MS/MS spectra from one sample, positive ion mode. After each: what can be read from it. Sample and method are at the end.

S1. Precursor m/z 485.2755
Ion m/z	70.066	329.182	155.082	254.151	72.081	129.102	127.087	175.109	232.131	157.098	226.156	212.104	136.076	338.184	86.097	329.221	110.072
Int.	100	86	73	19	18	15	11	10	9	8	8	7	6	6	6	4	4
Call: Fragments with one fitting formula: 157.098 C7H13N2O2+, 155.082 C7H11N2O2+, 136.076 C8H10NO+, 129.102 C6H13N2O+, 127.087 C6H11N2O+, 86.097 C5H12N+, 72.081 C4H10N+, 70.066 C4H8N+. Commonly read as 70.066 (proline immonium), though other structures fit. Formula: undetermined. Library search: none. It comes off at 154 s.

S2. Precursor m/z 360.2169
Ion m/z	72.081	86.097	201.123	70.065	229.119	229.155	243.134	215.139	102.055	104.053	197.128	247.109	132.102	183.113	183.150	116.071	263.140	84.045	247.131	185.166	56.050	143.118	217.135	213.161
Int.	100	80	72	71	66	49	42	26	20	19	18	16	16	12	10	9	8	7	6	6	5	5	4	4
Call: Best ion formula, uncertain: C21H30NO4+. The call may need more than this one scan. It comes off at 158 s.

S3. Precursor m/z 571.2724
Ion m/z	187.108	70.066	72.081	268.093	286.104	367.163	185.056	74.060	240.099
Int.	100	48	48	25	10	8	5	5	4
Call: Best ion formula, uncertain: C24H39N6O10+. Estimated probability 0.64. It comes off at 159 s.
Peaks: 70.066 = C4H8N+ | 72.081 = C4H10N+ | 74.060 = C3H8NO+ | 185.056 = C7H9N2O4+ | 187.108 = C8H15N2O3+ | 268.093 = C11H14N3O5+ | 286.104 = C11H16N3O6+

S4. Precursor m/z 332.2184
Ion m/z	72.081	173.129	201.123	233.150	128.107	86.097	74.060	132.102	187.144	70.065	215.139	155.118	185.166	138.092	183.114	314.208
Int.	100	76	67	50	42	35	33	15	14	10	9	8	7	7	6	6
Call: Ion C15H30N3O5+, likely [M+H]+ of C15H29N3O5; structure open. Estimated probability 0.96. It comes off at 162 s.
Ranked candidates for C15H29N3O5 [M+H]+: Thr-Val-Leu, CC(C)CC(NC(=O)C(NC(=O)C(N)C(C)O)C(C)C)C(=O)O 20% | Thr-Val-Ile, CCC(C)C(NC(=O)C(NC(=O)C(N)C(C)O)C(C)C)C(=O)O 14% | something else 66%
Peaks: 70.065 = C4H8N+ | 72.081 = C4H10N+ | 74.060 = C3H8NO+ | 86.097 = C5H12N+ | 128.107 = C7H14NO+ | 132.102 = C6H14NO2+ | 138.092 = C8H12NO+ | 155.118 = C8H15N2O+ | 173.129 = C8H17N2O2+ | 183.114 = C9H15N2O2+ | 185.166 = C10H21N2O+ | 187.144 = C9H19N2O2+ | 201.123 = C9H17N2O3+ | 215.139 = C10H19N2O3+ | 233.150 = C10H21N2O4+ loss of C5H9NO | 314.208 = C15H28N3O4+ loss of H2O

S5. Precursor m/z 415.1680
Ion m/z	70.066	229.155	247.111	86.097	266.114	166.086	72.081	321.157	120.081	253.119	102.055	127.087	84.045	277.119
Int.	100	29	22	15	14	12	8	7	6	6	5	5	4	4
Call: Fragments with one fitting formula: 127.087 C6H11N2O+, 120.081 C8H10N+, 102.055 C4H8NO2+, 86.097 C5H12N+, 72.081 C4H10N+, 70.066 C4H8N+. Commonly read as 70.066 (proline immonium), though other structures fit. Formula: undetermined. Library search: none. It comes off at 163 s.

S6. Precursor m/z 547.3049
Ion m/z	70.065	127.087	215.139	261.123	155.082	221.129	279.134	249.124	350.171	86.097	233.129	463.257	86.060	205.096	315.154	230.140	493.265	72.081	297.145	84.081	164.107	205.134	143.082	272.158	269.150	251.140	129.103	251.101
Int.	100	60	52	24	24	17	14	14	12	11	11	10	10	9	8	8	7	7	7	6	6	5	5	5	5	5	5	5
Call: Best ion formula, uncertain: C26H47N2O8S+. The call may need more than this one scan. Estimated probability 0.67. It comes off at 164 s.
Peaks: 70.065 = C4H8N+ | 72.081 = C4H10N+ | 84.081 = C5H10N+ | 86.060 = C4H8NO+ | 86.097 = C5H12N+ | 127.087 = C6H11N2O+ | 129.103 = C6H13N2O+ | 143.082 = C6H11N2O2+ | 155.082 = C7H11N2O2+ | 164.107 = C10H14NO+ | 205.096 = C11H13N2O2+ | 205.134 = C12H17N2O+ | 215.139 = C10H19N2O3+ | 221.129 = C12H17N2O2+ | 233.129 = C13H17N2O2+ | 249.124 = C13H17N2O3+ | 251.140 = C13H19N2O3+ | 261.123 = C14H17N2O3+ | 269.150 = C13H21N2O4+ | 279.134 = C14H19N2O4+ | 297.145 = C14H21N2O5+

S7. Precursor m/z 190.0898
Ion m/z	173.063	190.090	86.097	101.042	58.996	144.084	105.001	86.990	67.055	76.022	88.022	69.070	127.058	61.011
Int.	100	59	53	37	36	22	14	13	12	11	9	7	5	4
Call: [M+H]+ of C8H15NO2S; best candidate, uncertain: 2-(2-methylpropyl)-1,3-thiazolidine-4-carboxylic acid, CC(C)CC1NC(C(=O)O)CS1. Estimated probability 0.67. It comes off at 164 s.
Ranked candidates for C8H15NO2S [M+H]+: 2-(2-methylpropyl)-1,3-thiazolidine-4-carboxylic acid, CC(C)CC1NC(C(=O)O)CS1 67% | 2-butan-2-yl-1,3-thiazolidine-4-carboxylic acid, CCC(C)C1NC(C(=O)O)CS1 5% | something else 28%
Peaks: 58.996 = C2H3S+ | 61.011 = C2H5S+ | 67.055 = C5H7+ | 69.070 = C5H9+ | 76.022 = C2H6NS+ | 86.097 = C5H12N+ | 86.990 = C3H3OS+ | 88.022 = C3H6NS+ | 101.042 = C5H9S+ loss of C3H7NO2 | 105.001 = C3H5O2S+ loss of C5H11N | 127.058 = C7H11S+ loss of CH5NO2 | 144.084 = C7H14NS+ loss of CH2O2 | 173.063 = C8H13O2S+ loss of NH3 | 190.090 = C8H16NO2S+ precursor

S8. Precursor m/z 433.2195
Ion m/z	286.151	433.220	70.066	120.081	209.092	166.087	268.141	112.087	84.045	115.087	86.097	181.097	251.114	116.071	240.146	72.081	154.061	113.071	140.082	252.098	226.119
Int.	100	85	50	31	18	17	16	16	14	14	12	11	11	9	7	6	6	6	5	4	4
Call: Ion C20H29N6O5+, likely [M+H]+ of C20H28N6O5; structure open. Estimated probability 0.85. It comes off at 164 s.
Ranked candidates: N=C(N)NCCCC(NC(=O)C1CCC(=O)N1)C(=O)NC(Cc1ccccc1)C(=O)O as [M+H]+ (in silico) 16% | Glu-Arg-Phe, NC(N)=NCCCC(NC(=O)C(N)CCC(=O)O)C(=O)NC(Cc1ccccc1)C(=O)O as [M+H-H2O]+ 5% | something else 79%
Peaks: 70.066 = C4H8N+ | 72.081 = C4H10N+ | 84.045 = C4H6NO+ | 86.097 = C5H12N+ | 112.087 = C5H10N3+ | 113.071 = C5H9N2O+ | 115.087 = C5H11N2O+ | 116.071 = C5H10NO2+ | 120.081 = C8H10N+ | 140.082 = C6H10N3O+ | 154.061 = C6H8N3O2+ | 166.087 = C9H12NO2+ | 181.097 = C9H13N2O2+ | 209.092 = C10H13N2O3+ | 226.119 = C10H16N3O3+ | 240.146 = C10H18N5O2+ | 251.114 = C11H15N4O3+ | 252.098 = C11H14N3O4+ | 268.141 = C11H18N5O3+ | 286.151 = C11H20N5O4+ | 433.220 = C20H29N6O5+ precursor

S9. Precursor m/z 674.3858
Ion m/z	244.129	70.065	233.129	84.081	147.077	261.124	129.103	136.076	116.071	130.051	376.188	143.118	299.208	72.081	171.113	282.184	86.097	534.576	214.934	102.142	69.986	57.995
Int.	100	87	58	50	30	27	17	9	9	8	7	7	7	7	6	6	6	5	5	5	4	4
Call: Ion C33H52N7O8+, likely [M+H]+ of C33H51N7O8; structure open. Estimated probability 0.70. It comes off at 165 s.
Ranked candidates for C33H51N7O8 [M+H]+: CC(NC(=O)C(N)CCCCN)C(=O)NC(C(=O)N1CCCC1C(=O)NC(Cc1ccc(O)cc1)C(=O)N1CCCC1C(=O)O)C(C)C (in silico) 13% | something else 87%
Peaks: 70.065 = C4H8N+ | 72.081 = C4H10N+ | 84.081 = C5H10N+ | 86.097 = C5H12N+ | 116.071 = C5H10NO2+ | 129.103 = C6H13N2O+ | 130.051 = C5H8NO3+ | 136.076 = C8H10NO+ | 143.118 = C7H15N2O+ | 147.077 = C5H11N2O3+ | 171.113 = C8H15N2O2+ | 233.129 = C13H17N2O2+ | 244.129 = C10H18N3O4+ | 261.124 = C14H17N2O3+ | 299.208 = C14H27N4O3+

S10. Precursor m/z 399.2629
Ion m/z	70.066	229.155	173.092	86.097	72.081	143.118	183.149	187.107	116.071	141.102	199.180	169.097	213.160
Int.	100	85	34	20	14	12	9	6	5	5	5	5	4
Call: Ion C19H35N4O5+, likely [M+H]+ of C19H34N4O5; structure open. Estimated probability 0.85. It comes off at 166 s.
Peaks: 70.066 = C4H8N+ | 72.081 = C4H10N+ | 86.097 = C5H12N+ | 116.071 = C5H10NO2+ | 141.102 = C7H13N2O+ | 143.118 = C7H15N2O+ | 169.097 = C8H13N2O2+ | 173.092 = C7H13N2O3+ | 183.149 = C10H19N2O+ | 187.107 = C8H15N2O3+ | 199.180 = C11H23N2O+ | 213.160 = C11H21N2O2+ | 229.155 = C11H21N2O3+

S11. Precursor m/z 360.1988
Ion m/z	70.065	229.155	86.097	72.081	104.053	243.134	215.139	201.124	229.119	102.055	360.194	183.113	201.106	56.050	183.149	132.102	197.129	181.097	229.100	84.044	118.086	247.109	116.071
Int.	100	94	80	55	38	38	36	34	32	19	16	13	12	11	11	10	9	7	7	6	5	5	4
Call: Fragments with one fitting formula: 132.102 C6H14NO2+, 118.086 C5H12NO2+, 102.055 C4H8NO2+, 86.097 C5H12N+, 84.044 C4H6NO+, 72.081 C4H10N+, 70.065 C4H8N+, 56.050 C3H6N+. Commonly read as 86.097 (leucine or isoleucine immonium), 70.065 (proline immonium), though other structures fit. Ranked ion formulas (unconfirmed): C12H30N3O9+ (88% of fragment height). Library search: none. It comes off at 167 s.

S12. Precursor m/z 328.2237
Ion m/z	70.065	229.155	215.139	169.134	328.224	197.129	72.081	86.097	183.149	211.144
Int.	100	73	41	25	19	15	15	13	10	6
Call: Tentatively Diprotin B, CC(C)CC(NC(=O)C1CCCN1C(=O)C(N)C(C)C)C(=O)O or a related isomer (C16H29N3O4, [M+H]+). Likely class: Carboxylic acids and derivatives. Estimated probability 0.52. It comes off at 167 s.
Ranked candidates for C16H29N3O4 [M+H]+: Diprotin B, CC(C)CC(NC(=O)C1CCCN1C(=O)C(N)C(C)C)C(=O)O 30% | CCC(C)C(NC(=O)C1CCCN1C(=O)C(N)C(C)C)C(=O)O 11% | something else 59%
Peaks: 70.065 = C4H8N+ | 72.081 = C4H10N+ | 86.097 = C5H12N+ | 169.134 = C9H17N2O+ | 183.149 = C10H19N2O+ | 197.129 = C10H17N2O2+ | 211.144 = C11H19N2O2+ | 215.139 = C10H19N2O3+ | 229.155 = C11H21N2O3+ loss of C5H9NO | 328.224 = C16H30N3O4+ precursor

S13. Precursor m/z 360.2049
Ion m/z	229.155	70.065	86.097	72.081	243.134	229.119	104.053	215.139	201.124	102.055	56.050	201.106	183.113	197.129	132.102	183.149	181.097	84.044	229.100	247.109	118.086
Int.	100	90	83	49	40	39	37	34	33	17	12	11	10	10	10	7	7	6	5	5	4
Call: Fragments with one fitting formula: 132.102 C6H14NO2+, 102.055 C4H8NO2+, 86.097 C5H12N+, 84.044 C4H6NO+, 72.081 C4H10N+, 70.065 C4H8N+, 56.050 C3H6N+. Commonly read as 86.097 (leucine or isoleucine immonium), 70.065 (proline immonium), though other structures fit. Ranked ion formulas (unconfirmed): C16H31N3O4P+ (88% of fragment height). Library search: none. It comes off at 167 s.

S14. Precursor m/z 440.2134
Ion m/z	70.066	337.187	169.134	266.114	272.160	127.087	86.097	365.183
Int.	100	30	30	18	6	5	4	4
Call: Ion C19H30N5O7+, likely [M+H]+ of C19H29N5O7; structure open. This scan alone may not settle the call. Estimated probability 0.76. It comes off at 168 s.
Ranked candidates for C19H29N5O7 [M+H]+: CC(C)C(NC(=O)C1CCCN1C(=O)CNC(=O)C1CCC(=O)N1)C(=O)NCC(=O)O (in silico) 16% | something else 84%
Peaks: 70.066 = C4H8N+ | 86.097 = C5H12N+ | 127.087 = C6H11N2O+ | 169.134 = C9H17N2O+ | 266.114 = C12H16N3O4+ | 272.160 = C12H22N3O4+ | 337.187 = C16H25N4O4+ | 365.183 = C17H25N4O5+ loss of C2H5NO2

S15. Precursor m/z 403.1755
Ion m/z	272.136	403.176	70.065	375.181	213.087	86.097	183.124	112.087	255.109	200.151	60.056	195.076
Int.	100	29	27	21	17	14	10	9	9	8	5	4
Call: Best ion formula, uncertain: C15H27N6O5S+. Estimated probability 0.64. It comes off at 168 s.
Ranked candidates for C15H28N6O6S [M+H-H2O]+: Arg-Asp-Met, CSCCC(NC(=O)C(CC(=O)O)NC(=O)C(N)CCCN=C(N)N)C(=O)O 47% | something else 53%
Peaks: 70.065 = C4H8N+ | 86.097 = C5H12N+ | 112.087 = C5H10N3+ | 183.124 = C8H15N4O+ | 195.076 = C9H11N2O3+ | 200.151 = C8H18N5O+ | 213.087 = C9H13N2O4+ | 255.109 = C10H15N4O4+ | 272.136 = C10H18N5O4+ | 375.181 = C14H27N6O4S+ loss of CO | 403.176 = C15H27N6O5S+ precursor

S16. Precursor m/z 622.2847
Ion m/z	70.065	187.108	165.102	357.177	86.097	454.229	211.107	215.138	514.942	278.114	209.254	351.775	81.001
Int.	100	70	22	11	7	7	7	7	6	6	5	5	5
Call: Ion C27H40N7O10+, likely [M+H]+ of C27H39N7O10; structure open. Estimated probability 0.88. It comes off at 168 s.
Ranked candidates for C27H39N7O10 [M+H]+: CC(NC(=O)C1CCCN1C(=O)CNC(=O)C1CC(O)CN1C(=O)C1CCCN1C(=O)CNC(=O)C1CCC(=O)N1)C(=O)O (in silico) 18% | something else 82%
Peaks: 70.065 = C4H8N+ | 86.097 = C5H12N+ | 165.102 = C9H13N2O+ | 187.108 = C8H15N2O3+ | 211.107 = C10H15N2O3+ | 215.138 = C10H19N2O3+ | 278.114 = C13H16N3O4+ | 357.177 = C15H25N4O6+ | 454.229 = C20H32N5O7+

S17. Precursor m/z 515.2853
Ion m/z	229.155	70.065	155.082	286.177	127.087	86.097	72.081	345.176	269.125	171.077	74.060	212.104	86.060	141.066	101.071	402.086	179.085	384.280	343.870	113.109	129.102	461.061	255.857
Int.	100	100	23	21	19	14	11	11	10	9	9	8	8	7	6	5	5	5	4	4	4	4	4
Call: Best ion formula, uncertain: C22H39N6O8+. Estimated probability 0.74. It comes off at 169 s.
Peaks: 70.065 = C4H8N+ | 72.081 = C4H10N+ | 74.060 = C3H8NO+ | 86.060 = C4H8NO+ | 86.097 = C5H12N+ | 101.071 = C4H9N2O+ | 127.087 = C6H11N2O+ | 129.102 = C6H13N2O+ | 141.066 = C6H9N2O2+ | 155.082 = C7H11N2O2+ | 171.077 = C7H11N2O3+ | 212.104 = C9H14N3O3+ | 229.155 = C11H21N2O3+ | 269.125 = C11H17N4O4+ | 286.177 = C13H24N3O4+ | 345.176 = C14H25N4O6+

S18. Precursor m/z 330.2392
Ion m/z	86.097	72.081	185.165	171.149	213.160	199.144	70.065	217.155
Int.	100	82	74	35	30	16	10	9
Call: Tentatively Val-Val-Ile, CCC(C)C(NC(=O)C(NC(=O)C(N)C(C)C)C(C)C)C(=O)O or a related isomer (C16H31N3O4, [M+H]+). Likely class: Polypeptides. Estimated probability 0.53. It comes off at 174 s.
Ranked candidates for C16H31N3O4 [M+H]+: Val-Val-Ile, CCC(C)C(NC(=O)C(NC(=O)C(N)C(C)C)C(C)C)C(=O)O 21% | Val-Ile-Val, CCC(C)C(NC(=O)C(N)C(C)C)C(=O)NC(C(=O)O)C(C)C 13% | something else 66%
Peaks: 70.065 = C4H8N+ | 72.081 = C4H10N+ | 86.097 = C5H12N+ | 171.149 = C9H19N2O+ | 185.165 = C10H21N2O+ | 199.144 = C10H19N2O2+ | 213.160 = C11H21N2O2+ | 217.155 = C10H21N2O3+

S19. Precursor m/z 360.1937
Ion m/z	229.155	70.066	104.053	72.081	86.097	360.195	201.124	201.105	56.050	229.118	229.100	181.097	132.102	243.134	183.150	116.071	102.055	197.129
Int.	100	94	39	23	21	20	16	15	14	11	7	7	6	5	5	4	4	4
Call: Ion C16H30N3O4S+, likely [M+H]+ of C16H29N3O4S; structure open. Estimated probability 0.88. It comes off at 175 s.
Ranked candidates for C16H29N3O4S [M+H]+: Met-Pro-Leu, CSCCC(N)C(=O)N1CCCC1C(=O)NC(CC(C)C)C(=O)O 20% | Met-Pro-Ile, CCC(C)C(NC(=O)C1CCCN1C(=O)C(N)CCSC)C(=O)O 17% | something else 63%
Peaks: 56.050 = C3H6N+ | 70.066 = C4H8N+ | 72.081 = C4H10N+ | 86.097 = C5H12N+ | 102.055 = C4H8NO2+ | 104.053 = C4H10NS+ | 116.071 = C5H10NO2+ | 132.102 = C6H14NO2+ | 181.097 = C9H13N2O2+ | 183.150 = C10H19N2O+ | 197.129 = C10H17N2O2+ | 201.105 = C9H17N2OS+ | 201.124 = C9H17N2O3+ | 229.100 = C10H17N2O2S+ | 229.118 = C10H17N2O4+ | 229.155 = C11H21N2O3+ | 243.134 = C11H19N2O4+ | 360.195 = C16H30N3O4S+ precursor

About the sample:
Instrument: Q Exactive
Preparation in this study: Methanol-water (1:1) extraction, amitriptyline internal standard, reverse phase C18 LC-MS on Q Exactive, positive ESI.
Run details: time: 0 h; setting: anaerobic; method: C18 reverse phase, positive ESI, Q Exactive; treatment: phloretin; medium: diluted BHI; extract: methanol-water (1:1); run type: medium control
Title: Bacteroides thetaiotaomicron
